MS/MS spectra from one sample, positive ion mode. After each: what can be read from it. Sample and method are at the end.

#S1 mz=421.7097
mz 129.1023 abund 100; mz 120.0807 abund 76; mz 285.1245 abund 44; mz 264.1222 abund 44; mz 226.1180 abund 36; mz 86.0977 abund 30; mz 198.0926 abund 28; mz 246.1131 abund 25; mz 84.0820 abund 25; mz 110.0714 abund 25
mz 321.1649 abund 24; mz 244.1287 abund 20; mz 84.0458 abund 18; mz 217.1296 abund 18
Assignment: By mass alone: 120.0807 C8H10N+, 110.0714 C5H8N3+. Eluted at 3.1 min.

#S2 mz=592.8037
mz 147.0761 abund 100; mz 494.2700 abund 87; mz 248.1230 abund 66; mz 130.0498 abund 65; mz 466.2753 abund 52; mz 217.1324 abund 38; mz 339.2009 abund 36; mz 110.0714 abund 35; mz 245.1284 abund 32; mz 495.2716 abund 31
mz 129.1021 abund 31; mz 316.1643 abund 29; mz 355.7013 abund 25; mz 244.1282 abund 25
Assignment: By mass alone: 130.0498 C5H8NO3+, 110.0714 C5H8N3+. Eluted at 3.1 min.

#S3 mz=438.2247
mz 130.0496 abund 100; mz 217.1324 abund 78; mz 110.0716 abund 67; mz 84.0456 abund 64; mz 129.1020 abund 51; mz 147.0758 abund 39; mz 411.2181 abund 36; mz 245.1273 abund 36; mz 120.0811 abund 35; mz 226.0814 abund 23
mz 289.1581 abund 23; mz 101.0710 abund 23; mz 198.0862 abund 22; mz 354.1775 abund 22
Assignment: By mass alone: 130.0496 C5H8NO3+, 120.0811 C8H10N+, 110.0716 C5H8N3+, 101.0710 C4H9N2O+. Eluted at 3.1 min.

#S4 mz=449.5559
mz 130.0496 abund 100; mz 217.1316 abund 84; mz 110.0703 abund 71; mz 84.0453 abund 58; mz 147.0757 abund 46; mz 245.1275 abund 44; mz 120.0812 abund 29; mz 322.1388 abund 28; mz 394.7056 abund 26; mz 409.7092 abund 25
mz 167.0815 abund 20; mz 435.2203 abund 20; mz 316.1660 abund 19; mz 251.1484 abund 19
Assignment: By mass alone: 130.0496 C5H8NO3+, 120.0812 C8H10N+, 84.0453 C4H6NO+. Eluted at 3.2 min.

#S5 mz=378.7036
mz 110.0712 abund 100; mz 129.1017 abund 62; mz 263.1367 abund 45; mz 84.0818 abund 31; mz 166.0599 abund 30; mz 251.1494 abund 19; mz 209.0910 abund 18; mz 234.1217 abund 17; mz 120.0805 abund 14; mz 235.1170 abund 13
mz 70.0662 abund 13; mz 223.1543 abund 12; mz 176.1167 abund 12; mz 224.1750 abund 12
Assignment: By mass alone: 120.0805 C8H10N+, 110.0712 C5H8N3+, 84.0818 C5H10N+. Eluted at 3.2 min.

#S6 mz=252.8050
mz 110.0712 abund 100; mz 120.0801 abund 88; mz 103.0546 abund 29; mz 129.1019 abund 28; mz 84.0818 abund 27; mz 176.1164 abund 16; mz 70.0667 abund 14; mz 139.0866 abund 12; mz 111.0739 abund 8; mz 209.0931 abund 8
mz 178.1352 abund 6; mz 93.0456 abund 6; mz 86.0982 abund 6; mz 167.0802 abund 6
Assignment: No annotation. Eluted at 3.2 min.

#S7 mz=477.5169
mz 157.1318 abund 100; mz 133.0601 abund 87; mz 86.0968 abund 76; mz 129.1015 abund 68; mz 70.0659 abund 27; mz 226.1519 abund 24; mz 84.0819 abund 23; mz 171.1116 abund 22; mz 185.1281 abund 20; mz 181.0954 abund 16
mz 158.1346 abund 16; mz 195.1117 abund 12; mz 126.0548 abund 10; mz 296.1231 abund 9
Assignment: By mass alone: 86.0968 C5H12N+, 70.0659 C4H8N+. Eluted at 3.2 min.

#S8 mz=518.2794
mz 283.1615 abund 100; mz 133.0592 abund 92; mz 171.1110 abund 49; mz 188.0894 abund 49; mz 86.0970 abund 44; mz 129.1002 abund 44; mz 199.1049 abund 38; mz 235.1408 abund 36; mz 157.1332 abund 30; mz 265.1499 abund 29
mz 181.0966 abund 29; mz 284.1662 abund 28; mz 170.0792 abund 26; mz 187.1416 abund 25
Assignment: By mass alone: 86.0970 C5H12N+. Eluted at 3.3 min.

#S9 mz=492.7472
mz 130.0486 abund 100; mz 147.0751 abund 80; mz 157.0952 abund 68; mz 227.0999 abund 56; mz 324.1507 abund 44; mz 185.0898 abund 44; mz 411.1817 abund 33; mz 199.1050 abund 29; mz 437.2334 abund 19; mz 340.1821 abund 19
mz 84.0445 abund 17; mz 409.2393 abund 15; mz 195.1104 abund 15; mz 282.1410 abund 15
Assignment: By mass alone: 84.0445 C4H6NO+. Eluted at 3.3 min.

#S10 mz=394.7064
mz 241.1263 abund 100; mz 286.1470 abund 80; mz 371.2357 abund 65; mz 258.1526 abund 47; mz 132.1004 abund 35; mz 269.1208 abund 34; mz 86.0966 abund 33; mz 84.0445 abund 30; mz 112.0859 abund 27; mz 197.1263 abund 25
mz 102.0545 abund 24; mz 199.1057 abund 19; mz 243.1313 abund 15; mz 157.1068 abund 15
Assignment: By mass alone: 86.0966 C5H12N+, 84.0445 C4H6NO+. Eluted at 3.3 min.

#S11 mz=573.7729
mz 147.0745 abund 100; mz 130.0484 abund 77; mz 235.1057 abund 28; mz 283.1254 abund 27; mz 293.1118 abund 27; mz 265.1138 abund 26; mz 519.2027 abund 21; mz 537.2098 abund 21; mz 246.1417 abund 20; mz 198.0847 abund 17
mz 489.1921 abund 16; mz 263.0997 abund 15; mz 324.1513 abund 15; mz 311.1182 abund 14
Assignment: Unknown. Eluted at 3.3 min.

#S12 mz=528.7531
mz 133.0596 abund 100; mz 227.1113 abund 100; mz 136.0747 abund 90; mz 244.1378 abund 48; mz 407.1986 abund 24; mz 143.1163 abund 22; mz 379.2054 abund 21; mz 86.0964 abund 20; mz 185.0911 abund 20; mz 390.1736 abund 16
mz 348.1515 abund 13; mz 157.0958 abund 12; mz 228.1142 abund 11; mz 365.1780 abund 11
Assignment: By mass alone: 86.0964 C5H12N+. Eluted at 3.4 min.

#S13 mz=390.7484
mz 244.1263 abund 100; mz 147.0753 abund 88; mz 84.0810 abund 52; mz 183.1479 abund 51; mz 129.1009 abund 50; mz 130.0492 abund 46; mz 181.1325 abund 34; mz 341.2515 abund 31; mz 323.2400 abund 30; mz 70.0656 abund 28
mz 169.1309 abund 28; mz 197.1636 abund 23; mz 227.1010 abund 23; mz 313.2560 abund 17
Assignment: By mass alone: 84.0810 C5H10N+, 70.0656 C4H8N+. Eluted at 3.4 min.

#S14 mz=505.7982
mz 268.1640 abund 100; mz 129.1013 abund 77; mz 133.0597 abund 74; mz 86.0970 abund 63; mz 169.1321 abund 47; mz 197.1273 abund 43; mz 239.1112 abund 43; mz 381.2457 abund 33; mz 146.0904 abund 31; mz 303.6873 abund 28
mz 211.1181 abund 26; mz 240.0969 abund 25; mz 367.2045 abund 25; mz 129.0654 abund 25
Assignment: By mass alone: 86.0970 C5H12N+. Eluted at 3.4 min.

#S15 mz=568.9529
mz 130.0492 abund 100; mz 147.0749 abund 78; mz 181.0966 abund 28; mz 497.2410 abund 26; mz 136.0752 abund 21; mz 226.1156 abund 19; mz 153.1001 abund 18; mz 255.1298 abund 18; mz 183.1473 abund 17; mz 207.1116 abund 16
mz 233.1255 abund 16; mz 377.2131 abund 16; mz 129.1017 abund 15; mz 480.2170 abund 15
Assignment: No annotation. Eluted at 3.4 min.

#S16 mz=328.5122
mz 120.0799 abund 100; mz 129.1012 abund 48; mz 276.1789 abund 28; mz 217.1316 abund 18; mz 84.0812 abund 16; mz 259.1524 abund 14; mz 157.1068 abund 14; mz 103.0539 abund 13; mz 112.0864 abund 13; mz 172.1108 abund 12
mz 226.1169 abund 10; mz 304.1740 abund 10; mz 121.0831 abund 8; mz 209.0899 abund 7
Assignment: By mass alone: 103.0539 C8H7+, 84.0812 C5H10N+. Eluted at 3.5 min.

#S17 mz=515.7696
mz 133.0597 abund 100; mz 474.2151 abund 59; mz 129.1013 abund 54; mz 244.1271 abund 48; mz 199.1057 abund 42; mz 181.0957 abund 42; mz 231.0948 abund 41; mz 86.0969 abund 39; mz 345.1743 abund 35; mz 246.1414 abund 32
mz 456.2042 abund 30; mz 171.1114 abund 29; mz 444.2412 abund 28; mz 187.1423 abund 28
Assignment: By mass alone: 86.0969 C5H12N+. Eluted at 3.5 min.

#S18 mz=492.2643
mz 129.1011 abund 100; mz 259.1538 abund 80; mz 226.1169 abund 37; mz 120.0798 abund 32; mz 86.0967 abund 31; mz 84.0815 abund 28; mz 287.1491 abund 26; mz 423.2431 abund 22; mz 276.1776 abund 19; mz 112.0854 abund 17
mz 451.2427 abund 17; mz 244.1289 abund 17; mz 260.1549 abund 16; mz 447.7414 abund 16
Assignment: Best ion formula, uncertain: C24H38N5O4S+. Eluted at 3.5 min.
Peak assignments: 84.0815 = C5H10N+; 86.0967 = C5H12N+; 423.2431 = C21H35N4O3S+ (loss of C3H3NO)

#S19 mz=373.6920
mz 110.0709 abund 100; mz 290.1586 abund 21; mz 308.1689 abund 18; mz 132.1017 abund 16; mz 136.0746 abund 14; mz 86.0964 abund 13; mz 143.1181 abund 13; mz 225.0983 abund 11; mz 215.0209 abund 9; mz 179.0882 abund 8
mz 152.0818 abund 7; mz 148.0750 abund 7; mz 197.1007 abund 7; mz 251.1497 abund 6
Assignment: By mass alone: 152.0818 C7H10N3O+, 86.0964 C5H12N+. Eluted at 3.5 min.

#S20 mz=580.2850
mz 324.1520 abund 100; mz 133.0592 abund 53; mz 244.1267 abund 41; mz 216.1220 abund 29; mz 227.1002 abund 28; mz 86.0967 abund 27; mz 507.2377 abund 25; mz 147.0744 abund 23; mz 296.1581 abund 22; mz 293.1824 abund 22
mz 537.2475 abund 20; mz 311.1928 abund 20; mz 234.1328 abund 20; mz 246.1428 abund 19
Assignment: By mass alone: 86.0967 C5H12N+. Eluted at 3.5 min.

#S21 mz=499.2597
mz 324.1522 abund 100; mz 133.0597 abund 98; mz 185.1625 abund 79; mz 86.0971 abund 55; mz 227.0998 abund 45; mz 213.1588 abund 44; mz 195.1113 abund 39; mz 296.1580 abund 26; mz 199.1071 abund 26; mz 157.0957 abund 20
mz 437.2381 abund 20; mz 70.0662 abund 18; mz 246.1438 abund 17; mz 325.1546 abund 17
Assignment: By mass alone: 86.0971 C5H12N+. Eluted at 3.6 min.

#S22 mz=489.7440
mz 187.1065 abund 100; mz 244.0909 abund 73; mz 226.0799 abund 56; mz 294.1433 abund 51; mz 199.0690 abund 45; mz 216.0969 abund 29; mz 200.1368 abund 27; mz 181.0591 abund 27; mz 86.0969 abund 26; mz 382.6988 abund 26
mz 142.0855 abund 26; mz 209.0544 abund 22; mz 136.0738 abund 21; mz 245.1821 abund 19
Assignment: By mass alone: 86.0969 C5H12N+. Eluted at 3.6 min.

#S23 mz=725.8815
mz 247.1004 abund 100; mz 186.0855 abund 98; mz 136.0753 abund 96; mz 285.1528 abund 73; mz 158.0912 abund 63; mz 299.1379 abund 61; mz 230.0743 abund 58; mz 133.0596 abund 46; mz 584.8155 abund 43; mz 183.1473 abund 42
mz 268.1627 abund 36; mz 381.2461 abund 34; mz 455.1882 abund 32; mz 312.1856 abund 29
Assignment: No annotation. Eluted at 3.6 min.

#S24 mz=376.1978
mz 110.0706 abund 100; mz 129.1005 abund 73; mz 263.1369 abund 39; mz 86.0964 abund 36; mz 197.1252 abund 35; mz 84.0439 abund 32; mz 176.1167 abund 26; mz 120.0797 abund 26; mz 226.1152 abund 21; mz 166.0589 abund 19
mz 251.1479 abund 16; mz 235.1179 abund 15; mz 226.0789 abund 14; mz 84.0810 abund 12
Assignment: By mass alone: 86.0964 C5H12N+, 84.0810 C5H10N+, 84.0439 C4H6NO+. Eluted at 3.6 min.

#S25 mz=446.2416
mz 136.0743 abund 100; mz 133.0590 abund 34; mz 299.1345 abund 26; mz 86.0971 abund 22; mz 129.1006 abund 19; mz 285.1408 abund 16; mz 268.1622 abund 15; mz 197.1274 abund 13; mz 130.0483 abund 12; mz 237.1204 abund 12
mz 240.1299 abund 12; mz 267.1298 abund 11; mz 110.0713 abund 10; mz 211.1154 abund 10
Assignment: By mass alone: 110.0713 C5H8N3+, 86.0971 C5H12N+. Eluted at 3.7 min.

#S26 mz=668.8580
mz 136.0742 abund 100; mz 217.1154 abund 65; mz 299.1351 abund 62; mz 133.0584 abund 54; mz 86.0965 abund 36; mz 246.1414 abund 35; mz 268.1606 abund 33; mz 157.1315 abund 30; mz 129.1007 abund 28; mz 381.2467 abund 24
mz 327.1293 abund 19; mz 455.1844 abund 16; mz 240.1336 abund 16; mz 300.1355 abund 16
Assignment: By mass alone: 86.0965 C5H12N+. Eluted at 3.7 min.

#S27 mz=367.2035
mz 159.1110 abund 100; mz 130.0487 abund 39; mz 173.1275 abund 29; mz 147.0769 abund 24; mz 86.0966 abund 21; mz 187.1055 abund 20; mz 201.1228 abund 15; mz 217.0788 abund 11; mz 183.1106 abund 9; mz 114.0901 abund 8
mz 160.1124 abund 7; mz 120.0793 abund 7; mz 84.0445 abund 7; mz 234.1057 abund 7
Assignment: By mass alone: 147.0769 C5H11N2O3+, 86.0966 C5H12N+, 84.0445 C4H6NO+. Eluted at 3.7 min.

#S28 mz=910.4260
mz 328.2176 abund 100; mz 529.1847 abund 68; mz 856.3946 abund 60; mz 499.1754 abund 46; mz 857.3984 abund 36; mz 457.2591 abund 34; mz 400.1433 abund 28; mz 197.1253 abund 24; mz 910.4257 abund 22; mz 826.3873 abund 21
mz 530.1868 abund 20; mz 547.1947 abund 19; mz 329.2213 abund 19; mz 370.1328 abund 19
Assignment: Losses from the precursor: 3 H2O to 856.3946. Eluted at 3.7 min.

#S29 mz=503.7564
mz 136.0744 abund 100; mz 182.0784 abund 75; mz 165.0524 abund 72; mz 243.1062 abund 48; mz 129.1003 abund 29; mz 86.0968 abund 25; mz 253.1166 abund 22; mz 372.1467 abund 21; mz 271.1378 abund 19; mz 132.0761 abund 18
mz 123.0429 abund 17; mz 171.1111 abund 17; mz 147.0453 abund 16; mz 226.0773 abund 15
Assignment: By mass alone: 86.0968 C5H12N+. Eluted at 3.8 min.

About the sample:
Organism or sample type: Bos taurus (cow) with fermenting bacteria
MS platform: maXis
Sample metadata: method: C18 reverse phase, positive ESI, maXis Impact; material: yogurt; brand: Sun Valley Dairy; extract: ethanol-water (19:1)
Dataset: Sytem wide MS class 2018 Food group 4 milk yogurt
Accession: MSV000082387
